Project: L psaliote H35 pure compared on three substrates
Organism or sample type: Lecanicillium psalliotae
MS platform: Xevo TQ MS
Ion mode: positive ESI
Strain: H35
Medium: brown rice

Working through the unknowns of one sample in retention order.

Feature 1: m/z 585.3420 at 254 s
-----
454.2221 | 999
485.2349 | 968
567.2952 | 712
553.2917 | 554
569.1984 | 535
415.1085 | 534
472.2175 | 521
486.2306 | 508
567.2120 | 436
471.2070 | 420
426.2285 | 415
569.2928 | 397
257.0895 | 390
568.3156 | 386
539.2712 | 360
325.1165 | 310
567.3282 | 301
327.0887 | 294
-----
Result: Precursor loses NH3 to 568.3156. Formula: undetermined. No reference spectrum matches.

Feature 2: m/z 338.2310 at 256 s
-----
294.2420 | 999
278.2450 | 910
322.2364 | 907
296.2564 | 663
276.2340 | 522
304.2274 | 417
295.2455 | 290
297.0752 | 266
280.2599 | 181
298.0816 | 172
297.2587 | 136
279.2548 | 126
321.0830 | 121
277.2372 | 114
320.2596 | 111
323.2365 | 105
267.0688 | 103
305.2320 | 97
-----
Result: Best ion formula, uncertain: C17H33NNaO4+.

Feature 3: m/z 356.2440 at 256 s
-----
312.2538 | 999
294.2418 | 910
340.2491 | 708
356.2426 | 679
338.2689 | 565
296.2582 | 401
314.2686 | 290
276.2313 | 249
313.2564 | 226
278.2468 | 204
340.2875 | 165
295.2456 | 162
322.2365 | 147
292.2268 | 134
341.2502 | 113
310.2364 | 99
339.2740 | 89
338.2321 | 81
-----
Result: Ion formula C19H34NO5+; adduct and structure open.

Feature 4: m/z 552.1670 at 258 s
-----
367.0807 | 999 = C20H15O7+
368.0840 | 291
324.0622 | 219 = C18H12O6+•
395.0784 | 215 = C21H15O8+
318.1336 | 215
339.0851 | 160
535.2080 | 145
450.1225 | 124
323.0916 | 117 = C19H15O5+
325.0753 | 113 = C21H11NO3+•
459.2463 | 111
349.0448 | 97
345.2550 | 85
351.0874 | 85 = C20H15O6+
435.0710 | 84
366.0764 | 83 = C23H12NO4+
140.0722 | 77
338.0804 | 71 = C22H12NO3+
-----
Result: Best ion formula, uncertain: C32H26NO8+.

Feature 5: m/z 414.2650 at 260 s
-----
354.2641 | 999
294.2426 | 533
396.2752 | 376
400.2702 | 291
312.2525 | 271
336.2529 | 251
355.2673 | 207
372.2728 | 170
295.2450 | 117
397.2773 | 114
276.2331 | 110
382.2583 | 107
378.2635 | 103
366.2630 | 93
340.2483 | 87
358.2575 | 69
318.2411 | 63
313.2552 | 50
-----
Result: Best ion formula, uncertain: C25H36NO4+.

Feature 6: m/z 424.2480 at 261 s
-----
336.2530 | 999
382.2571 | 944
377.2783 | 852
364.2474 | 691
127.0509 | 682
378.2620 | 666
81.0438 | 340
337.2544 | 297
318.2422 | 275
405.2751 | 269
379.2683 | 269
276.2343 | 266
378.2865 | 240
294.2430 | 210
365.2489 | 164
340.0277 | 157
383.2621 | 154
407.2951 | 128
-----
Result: Small ions: 127.0509 C5H7N2O2+. Formula: undetermined. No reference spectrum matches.

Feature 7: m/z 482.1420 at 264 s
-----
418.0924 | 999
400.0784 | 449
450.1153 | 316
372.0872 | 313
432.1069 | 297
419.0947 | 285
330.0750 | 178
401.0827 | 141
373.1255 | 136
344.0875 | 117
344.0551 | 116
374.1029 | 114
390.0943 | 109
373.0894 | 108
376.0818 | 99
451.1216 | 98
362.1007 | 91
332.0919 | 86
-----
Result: Precursor loses CH4O to 450.1153. Formula: undetermined. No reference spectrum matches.

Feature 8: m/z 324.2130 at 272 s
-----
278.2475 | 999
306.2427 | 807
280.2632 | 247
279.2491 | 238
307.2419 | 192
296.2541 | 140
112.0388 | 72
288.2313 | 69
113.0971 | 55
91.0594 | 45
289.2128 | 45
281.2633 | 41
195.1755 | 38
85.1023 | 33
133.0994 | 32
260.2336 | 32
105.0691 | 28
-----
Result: Small ions: 113.0971 C7H13O+, 112.0388 C5H6NO2+. Formula: undetermined. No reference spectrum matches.

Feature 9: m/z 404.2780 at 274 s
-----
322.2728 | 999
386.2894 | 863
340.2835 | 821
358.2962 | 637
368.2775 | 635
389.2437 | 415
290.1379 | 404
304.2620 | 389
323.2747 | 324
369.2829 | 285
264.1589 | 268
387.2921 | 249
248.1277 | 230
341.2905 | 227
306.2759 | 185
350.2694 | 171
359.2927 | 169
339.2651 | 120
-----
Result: Best ion formula, uncertain: C22H39NNaO4+.

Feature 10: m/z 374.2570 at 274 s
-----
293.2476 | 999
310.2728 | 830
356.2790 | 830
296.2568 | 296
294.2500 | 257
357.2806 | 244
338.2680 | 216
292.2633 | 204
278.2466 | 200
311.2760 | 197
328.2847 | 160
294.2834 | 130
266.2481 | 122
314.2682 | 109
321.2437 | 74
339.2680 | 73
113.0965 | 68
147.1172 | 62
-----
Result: Small ions: 147.1172 C11H15+, 113.0965 C7H13O+. Formula: undetermined. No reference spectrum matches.

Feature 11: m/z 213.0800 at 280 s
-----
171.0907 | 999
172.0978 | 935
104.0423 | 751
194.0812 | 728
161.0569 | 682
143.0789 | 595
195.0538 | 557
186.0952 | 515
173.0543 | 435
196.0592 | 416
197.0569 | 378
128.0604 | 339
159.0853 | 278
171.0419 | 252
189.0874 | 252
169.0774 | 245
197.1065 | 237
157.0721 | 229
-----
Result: Formula: undetermined. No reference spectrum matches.

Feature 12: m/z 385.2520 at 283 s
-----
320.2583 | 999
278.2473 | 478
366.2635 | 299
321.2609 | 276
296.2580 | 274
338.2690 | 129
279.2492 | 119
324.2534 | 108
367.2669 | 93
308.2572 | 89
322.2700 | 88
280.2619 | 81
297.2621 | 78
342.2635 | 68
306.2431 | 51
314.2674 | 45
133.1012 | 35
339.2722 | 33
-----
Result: Ranked ion formulas (unconfirmed): C20H37N2O3S+ 0.13. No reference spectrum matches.

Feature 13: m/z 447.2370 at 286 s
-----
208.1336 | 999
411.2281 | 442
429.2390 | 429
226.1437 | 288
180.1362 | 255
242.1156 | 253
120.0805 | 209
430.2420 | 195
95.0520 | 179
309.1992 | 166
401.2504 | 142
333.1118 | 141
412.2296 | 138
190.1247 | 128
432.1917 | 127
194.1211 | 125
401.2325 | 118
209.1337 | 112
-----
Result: Precursor loses CH2O2 to 401.2325. Small ions: 120.0805 C8H10N+. Formula: undetermined. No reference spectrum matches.

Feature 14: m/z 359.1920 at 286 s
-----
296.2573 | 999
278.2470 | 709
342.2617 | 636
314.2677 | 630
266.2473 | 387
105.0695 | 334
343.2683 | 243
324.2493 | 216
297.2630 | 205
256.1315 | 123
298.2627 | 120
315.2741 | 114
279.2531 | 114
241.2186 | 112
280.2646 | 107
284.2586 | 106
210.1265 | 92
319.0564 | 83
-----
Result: Small ions: 105.0695 C8H9+. Formula: undetermined. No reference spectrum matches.

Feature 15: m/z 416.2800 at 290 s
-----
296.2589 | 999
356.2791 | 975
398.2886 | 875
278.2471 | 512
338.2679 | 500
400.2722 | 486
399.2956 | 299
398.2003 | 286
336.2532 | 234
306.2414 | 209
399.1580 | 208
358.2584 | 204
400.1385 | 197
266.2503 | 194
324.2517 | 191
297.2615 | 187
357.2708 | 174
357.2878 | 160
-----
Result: Best ion formula, uncertain: C25H38NO4+.
